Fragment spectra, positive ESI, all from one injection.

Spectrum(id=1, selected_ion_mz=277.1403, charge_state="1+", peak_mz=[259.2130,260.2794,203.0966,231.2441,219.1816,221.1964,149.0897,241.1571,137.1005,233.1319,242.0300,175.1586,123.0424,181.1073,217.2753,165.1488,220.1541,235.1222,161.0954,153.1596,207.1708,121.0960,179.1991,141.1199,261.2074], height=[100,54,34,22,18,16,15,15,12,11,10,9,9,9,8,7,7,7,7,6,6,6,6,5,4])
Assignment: Ion formula probably C14H22NaO4+. A better scan would help confirm this. Retention 4.4 min.

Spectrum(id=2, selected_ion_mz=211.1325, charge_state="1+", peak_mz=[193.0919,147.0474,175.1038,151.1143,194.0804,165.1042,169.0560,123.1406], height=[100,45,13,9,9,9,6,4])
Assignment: Composition C12H19O3+; not identified further. A better scan would help confirm this. Much of the strong signal is not assigned to this ion. Retention 4.5 min.

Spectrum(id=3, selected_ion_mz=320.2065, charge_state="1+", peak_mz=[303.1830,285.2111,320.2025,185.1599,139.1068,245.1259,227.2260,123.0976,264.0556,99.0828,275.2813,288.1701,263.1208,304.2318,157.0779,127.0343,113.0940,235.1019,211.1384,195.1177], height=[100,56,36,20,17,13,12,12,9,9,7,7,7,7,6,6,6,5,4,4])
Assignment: Ion formula probably C15H30NO6+. A better scan would help confirm this. Retention 4.6 min.

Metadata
Species: Homo sapiens
Acquired on: LTQ Orbitrap Velos
Treatment: MERS-CoV delta4b mutant infection
Time: 7 hours
Material: Calu-3 2B4 cells
Method: lipidomics, positive mode
Title: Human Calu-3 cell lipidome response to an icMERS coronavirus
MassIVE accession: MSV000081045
